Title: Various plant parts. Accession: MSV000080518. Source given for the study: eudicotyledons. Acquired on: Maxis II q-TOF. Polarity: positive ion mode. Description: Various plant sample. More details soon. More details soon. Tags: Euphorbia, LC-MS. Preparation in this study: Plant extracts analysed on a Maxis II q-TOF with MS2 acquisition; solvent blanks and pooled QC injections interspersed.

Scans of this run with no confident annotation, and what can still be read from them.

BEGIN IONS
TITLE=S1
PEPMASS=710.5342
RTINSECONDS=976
109.103 360 C8H13+
123.119 226
133.102 222
135.119 345
147.120 211
159.118 217
161.135 270
175.153 292
203.182 624
217.201 220
235.135 484
253.149 633
407.373 456
441.380 999
END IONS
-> Ion formula probably C44H72NO6+. This scan alone may not settle the call.

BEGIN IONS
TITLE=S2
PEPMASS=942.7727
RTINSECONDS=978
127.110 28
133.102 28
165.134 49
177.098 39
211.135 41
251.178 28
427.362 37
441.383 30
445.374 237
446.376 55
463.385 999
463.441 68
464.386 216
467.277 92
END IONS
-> Ion formula probably C58H104NO8+. This ion alone may not settle the call.

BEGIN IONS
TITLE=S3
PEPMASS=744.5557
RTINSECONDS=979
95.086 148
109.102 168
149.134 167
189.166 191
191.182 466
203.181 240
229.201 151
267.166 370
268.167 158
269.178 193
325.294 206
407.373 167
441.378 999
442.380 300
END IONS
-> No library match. Formula: undetermined. Fragments with one fitting formula: 109.102 C8H13+.

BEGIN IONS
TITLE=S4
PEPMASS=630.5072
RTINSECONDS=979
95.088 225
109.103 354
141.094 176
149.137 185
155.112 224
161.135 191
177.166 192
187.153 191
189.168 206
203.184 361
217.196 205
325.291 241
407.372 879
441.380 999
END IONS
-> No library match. Formula: undetermined. Fragments with one fitting formula: 109.103 C8H13+.

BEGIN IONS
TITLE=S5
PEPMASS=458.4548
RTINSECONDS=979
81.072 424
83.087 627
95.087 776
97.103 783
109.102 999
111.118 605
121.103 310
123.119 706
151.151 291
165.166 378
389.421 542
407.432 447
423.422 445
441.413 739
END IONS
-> Ion formula probably C28H60NO3+. This scan alone may not settle the call.

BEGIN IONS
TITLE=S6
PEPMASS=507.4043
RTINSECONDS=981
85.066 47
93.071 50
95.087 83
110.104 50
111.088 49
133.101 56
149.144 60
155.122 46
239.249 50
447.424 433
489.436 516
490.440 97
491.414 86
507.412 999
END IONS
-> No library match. Formula: undetermined. Fragments with one fitting formula: 93.071 C7H9+.

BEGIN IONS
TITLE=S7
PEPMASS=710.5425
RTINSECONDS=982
88.077 810
95.085 204 C7H11+
109.103 180
135.119 297
147.120 242
161.134 242
189.163 183 C14H21+
191.184 194
203.183 348
235.137 445
253.148 440
407.375 319
441.378 999
442.382 196
END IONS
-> Ion formula probably C44H72NO6+.

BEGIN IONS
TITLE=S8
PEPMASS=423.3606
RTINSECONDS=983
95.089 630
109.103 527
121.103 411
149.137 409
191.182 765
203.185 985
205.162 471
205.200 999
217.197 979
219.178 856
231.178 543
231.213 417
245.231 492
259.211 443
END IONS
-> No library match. Formula: undetermined. Fragments with one fitting formula: 109.103 C8H13+.

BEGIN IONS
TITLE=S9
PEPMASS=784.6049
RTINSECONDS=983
107.087 281
147.118 303
149.135 306
161.134 323
173.134 277 C13H17+
175.151 284
203.184 633
217.197 308 C16H25+
275.205 779
291.199 341
292.206 278 C21H26N+
325.295 314
407.376 999
441.379 851
END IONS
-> Ion formula probably C48H82NO7+.

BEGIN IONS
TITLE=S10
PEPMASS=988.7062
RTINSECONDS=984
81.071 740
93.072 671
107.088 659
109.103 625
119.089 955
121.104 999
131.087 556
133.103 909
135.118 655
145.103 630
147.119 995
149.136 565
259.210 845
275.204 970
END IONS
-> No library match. Formula: undetermined. Fragments with one fitting formula: 81.071 C6H9+.

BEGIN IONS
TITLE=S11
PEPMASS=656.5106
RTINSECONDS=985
109.102 248 C8H13+
147.119 178
173.119 187 C9H17O3+
181.127 211
199.137 377
275.201 185 C18H27O2+
313.278 314
365.240 131
383.247 999
407.370 130
441.382 462
467.380 890
521.389 144
605.489 142
END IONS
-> Ion formula probably C37H70NO8+.

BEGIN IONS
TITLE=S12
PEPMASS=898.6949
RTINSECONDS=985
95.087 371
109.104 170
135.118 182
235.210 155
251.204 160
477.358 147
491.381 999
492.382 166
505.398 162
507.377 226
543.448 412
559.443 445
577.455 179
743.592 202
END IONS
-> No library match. Formula: undetermined. Fragments with one fitting formula: 95.087 C7H11+.

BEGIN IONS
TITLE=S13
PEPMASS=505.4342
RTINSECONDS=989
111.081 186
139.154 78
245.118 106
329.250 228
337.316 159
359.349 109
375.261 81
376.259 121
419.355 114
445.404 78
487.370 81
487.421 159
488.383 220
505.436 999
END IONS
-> Ion formula probably C31H57N2O3+. This ion alone may not settle the call.

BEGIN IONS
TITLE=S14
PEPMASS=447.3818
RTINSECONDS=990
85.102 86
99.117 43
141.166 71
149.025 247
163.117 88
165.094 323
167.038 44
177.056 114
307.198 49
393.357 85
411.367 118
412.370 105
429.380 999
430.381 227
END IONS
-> Ion formula C29H51O3+; adduct and structure open. This scan alone may not settle the call. Much of the strong signal is not assigned to this ion.

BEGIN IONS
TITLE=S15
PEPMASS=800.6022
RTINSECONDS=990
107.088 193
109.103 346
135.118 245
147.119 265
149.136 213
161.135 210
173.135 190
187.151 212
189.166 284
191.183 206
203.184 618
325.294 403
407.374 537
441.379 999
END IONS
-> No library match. Formula: undetermined.
